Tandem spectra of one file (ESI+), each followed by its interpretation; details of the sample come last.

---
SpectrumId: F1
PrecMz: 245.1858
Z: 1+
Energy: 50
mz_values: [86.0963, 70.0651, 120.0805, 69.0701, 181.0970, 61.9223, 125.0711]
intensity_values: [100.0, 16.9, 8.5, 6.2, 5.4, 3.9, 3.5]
annotation: ["C5H12N+", "C4H8N+", "C8H10N+", "C5H9+", null, null, null]
-> Tentatively H-Leu-Ile-OH, CCC(C)C(NC(=O)C(N)CC(C)C)C(=O)O or a related isomer (C12H24N2O3, [M+H]+). Eluted at 19.9 min.

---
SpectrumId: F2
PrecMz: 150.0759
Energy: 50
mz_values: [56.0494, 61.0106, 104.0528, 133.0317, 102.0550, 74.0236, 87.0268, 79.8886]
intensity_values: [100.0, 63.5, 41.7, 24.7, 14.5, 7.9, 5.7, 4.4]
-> C5H12NO4+; most likely C5H11NO4 as [M+H]+. No structure assigned. Much of the strong signal is not assigned to this ion. The spectrum may be mixed. Eluted at 19.9 min.

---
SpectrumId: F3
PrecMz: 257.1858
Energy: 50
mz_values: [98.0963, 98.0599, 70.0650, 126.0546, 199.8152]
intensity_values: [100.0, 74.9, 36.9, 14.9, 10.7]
annotation: ["C6H12N+", "C5H8NO+", "C4H8N+", "C6H8NO2+", null]
-> Ion formula probably C13H25N2O3+. The spectrum may be mixed. Eluted at 19.9 min.

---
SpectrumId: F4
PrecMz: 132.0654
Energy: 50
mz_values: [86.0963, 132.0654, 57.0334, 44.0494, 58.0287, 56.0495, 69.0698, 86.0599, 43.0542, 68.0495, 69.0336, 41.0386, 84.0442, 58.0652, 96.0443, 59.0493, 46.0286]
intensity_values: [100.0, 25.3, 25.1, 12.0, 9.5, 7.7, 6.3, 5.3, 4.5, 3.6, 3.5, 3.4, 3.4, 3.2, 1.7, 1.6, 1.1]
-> The ion is C5H10NO3+. Much of the strong signal is not assigned to this ion. The spectrum may be mixed. Eluted at 19.9 min.

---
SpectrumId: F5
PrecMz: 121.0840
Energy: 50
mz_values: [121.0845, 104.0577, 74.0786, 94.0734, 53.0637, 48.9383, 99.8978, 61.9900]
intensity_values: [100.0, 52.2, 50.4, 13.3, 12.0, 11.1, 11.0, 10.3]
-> Ion formula probably C8H10N+. What was isolated is the M+1 isotope of that ion. The spectrum may be mixed. Eluted at 19.9 min.

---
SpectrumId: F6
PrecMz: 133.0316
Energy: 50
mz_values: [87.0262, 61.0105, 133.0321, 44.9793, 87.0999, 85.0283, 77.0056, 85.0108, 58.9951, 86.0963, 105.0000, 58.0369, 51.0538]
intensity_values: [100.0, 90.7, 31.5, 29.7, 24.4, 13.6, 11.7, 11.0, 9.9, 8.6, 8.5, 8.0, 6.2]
annotation: ["C4H7S+", "C2H5S+", "precursor", "CHS+", null, "C4H5O2+", "C2H5OS+", "C4H5S+", "C2H3S+", null, "C3H5O2S+", null, null]
-> C5H9O2S+; most likely C5H8O2S as [M+H]+. No structure assigned. The spectrum may be mixed. Eluted at 19.9 min.
Chance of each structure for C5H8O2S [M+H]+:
3-methylsulfanyloxolan-2-one, CSC1CCOC1=O: 19%
something else: 81%

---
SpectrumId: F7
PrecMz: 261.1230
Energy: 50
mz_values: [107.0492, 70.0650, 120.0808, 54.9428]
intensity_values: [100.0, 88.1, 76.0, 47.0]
annotation: ["C7H7O+", "C4H8N+", "C8H10N+", null]
-> Likely cyclo(tyrosyl-prolyl), O=C1NC(Cc2ccc(O)cc2)C(=O)N2CCCC12 or a close isomer (C14H16N2O3, [M+H]+). Eluted at 19.9 min.
Chance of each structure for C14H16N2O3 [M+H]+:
cyclo(tyrosyl-prolyl), O=C1NC(Cc2ccc(O)cc2)C(=O)N2CCCC12: 70%
something else: 30%

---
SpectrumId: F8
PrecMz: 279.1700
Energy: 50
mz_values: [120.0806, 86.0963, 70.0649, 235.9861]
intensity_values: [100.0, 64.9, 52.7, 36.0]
annotation: ["C8H10N+", "C5H12N+", "C4H8N+", null]
-> Likely H-Ile-Phe, CCC(C)C(N)C(=O)NC(Cc1ccccc1)C(=O)O or a close isomer (C15H22N2O3, [M+H]+). Eluted at 19.9 min.
Chance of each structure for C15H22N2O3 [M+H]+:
H-Leu-Phe-OH, CC(C)CC(N)C(=O)NC(Cc1ccccc1)C(=O)O: 28%
H-Ile-Phe, CCC(C)C(N)C(=O)NC(Cc1ccccc1)C(=O)O: 3%
something else: 69%

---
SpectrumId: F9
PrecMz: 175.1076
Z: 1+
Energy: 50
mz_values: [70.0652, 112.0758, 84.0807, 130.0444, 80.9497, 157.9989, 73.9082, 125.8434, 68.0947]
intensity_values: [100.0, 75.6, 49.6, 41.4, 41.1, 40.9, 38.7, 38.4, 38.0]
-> The ion is C7H15N2O3+. Much of the strong signal is not assigned to this ion. Eluted at 19.9 min.

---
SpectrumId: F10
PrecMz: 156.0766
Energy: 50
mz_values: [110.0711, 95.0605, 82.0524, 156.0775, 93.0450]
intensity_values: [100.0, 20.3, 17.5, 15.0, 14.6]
annotation: ["C5H8N3+", "C5H7N2+", null, "precursor", "C5H5N2+"]
-> C6H10N3O2+; most likely C6H9N3O2 as [M+H]+. No structure assigned. Eluted at 19.9 min.
Chance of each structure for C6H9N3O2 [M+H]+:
histidine, NC(Cc1c[nH]cn1)C(=O)O: 49%
something else: 51%

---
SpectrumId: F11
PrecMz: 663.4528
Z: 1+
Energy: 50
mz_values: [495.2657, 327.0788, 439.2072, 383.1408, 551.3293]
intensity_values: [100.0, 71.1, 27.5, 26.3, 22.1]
annotation: ["C30H40O4P+", "C18H16O4P+", null, "C22H24O4P+", "C34H48O4P+"]
-> Tentatively Tris(2,4-di-tert-butylphenyl)phosphate, CC(C)(C)c1ccc(OP(=O)(Oc2ccc(C(C)(C)C)cc2C(C)(C)C)Oc2ccc(C(C)(C)C)cc2C(C)(C)C)c(C(C)(C)C)c1 or a related isomer (C42H63O4P, [M+H]+). Class: Organic phosphoric acids and derivatives. Eluted at 19.9 min.
Chance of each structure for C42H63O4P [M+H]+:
Tris(2,4-di-tert-butylphenyl)phosphate, CC(C)(C)c1ccc(OP(=O)(Oc2ccc(C(C)(C)C)cc2C(C)(C)C)Oc2ccc(C(C)(C)C)cc2C(C)(C)C)c(C(C)(C)C)c1: 42%
something else: 58%

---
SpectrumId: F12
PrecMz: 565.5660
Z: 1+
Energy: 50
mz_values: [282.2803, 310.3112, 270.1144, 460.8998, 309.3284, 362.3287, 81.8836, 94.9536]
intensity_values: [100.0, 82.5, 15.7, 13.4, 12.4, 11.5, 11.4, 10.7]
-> Ion formula probably C36H73N2O2+. Eluted at 19.9 min.

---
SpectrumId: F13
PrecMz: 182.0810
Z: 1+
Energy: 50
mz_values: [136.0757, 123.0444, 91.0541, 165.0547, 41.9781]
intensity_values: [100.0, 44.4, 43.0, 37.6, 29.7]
annotation: ["C8H10NO+", "C7H7O2+", "C7H7+", "C9H9O3+", null]
-> Tentatively Tyrosine, NC(Cc1ccc(O)cc1)C(=O)O or a related isomer (C9H11NO3, [M+H]+). Eluted at 19.9 min.
Chance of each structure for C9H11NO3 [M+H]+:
Tyrosine, NC(Cc1ccc(O)cc1)C(=O)O: 43%
3-Hydroxyphenylalanine, NC(Cc1cccc(O)c1)C(=O)O: 5%
o-Tyrosine, NC(Cc1ccccc1O)C(=O)O: 4%
something else: 48%

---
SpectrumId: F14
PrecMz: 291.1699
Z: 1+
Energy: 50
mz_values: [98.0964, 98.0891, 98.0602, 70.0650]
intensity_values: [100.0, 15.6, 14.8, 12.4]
annotation: ["C6H12N+", null, "C5H8NO+", "C4H8N+"]
-> Tentatively ethyl piperidinoacetylaminobenzoate, CCOC(=O)c1ccc(NC(=O)CN2CCCCC2)cc1 or a related isomer (C16H22N2O3, [M+H]+). Eluted at 19.9 min.
Chance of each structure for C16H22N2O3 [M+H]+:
ethyl piperidinoacetylaminobenzoate, CCOC(=O)c1ccc(NC(=O)CN2CCCCC2)cc1: 42%
CN1CCCCC1C(=O)NC(Cc1ccccc1)C(=O)O: 5%
something else: 53%

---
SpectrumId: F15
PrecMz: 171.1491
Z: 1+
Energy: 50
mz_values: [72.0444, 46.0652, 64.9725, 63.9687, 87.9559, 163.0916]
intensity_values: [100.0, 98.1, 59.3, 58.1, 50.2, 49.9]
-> C9H19N2O+; most likely C9H18N2O as [M+H]+. No structure assigned. Much of the strong signal is not assigned to this ion. Eluted at 19.9 min.

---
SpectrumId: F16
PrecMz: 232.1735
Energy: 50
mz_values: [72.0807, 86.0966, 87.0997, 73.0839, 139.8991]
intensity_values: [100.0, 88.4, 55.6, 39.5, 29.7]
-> Tentatively ValylIsoleucine, CCC(C)C(NC(=O)C(N)C(C)C)C(=O)O or a related isomer (C11H22N2O3, [M+H]+). Class: Carboxylic acids and derivatives. What was isolated is the M+1 isotope of that ion. Eluted at 19.9 min.

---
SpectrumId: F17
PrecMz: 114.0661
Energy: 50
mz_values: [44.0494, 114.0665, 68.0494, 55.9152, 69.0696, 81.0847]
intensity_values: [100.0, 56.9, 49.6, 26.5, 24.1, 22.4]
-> C4H8N3O+; most likely C4H7N3O as [M+H]+. No structure assigned. Eluted at 19.9 min.

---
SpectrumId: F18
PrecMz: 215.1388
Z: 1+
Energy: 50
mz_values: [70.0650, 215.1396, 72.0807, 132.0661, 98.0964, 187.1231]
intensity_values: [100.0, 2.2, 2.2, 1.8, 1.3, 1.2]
annotation: ["C4H8N+", "precursor", null, null, null, null]
-> Tentatively H-Pro-Val-OH, CC(C)C(NC(=O)C1CCCN1)C(=O)O or a related isomer (C10H18N2O3, [M+H]+). Eluted at 19.9 min.
Chance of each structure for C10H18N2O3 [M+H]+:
H-Pro-Val-OH, CC(C)C(NC(=O)C1CCCN1)C(=O)O: 36%
something else: 64%

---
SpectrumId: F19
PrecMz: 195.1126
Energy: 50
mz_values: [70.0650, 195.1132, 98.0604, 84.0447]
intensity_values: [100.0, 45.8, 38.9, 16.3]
annotation: ["C4H8N+", "precursor", "C5H8NO+", "C4H6NO+"]
-> C10H15N2O2+; most likely C10H14N2O2 as [M+H]+. No structure assigned. Eluted at 19.9 min.
Chance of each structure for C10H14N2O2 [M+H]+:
O=C1C2CCCN2C(=O)C2CCCN12: 37%
something else: 63%

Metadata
Source: Escherichia coli
Acquired on: Thermo Orbitrap Exploris 240
Dose: 4x MIC
Strain: clinical isolate
Time: 2 h
Material: culture supernatant
Data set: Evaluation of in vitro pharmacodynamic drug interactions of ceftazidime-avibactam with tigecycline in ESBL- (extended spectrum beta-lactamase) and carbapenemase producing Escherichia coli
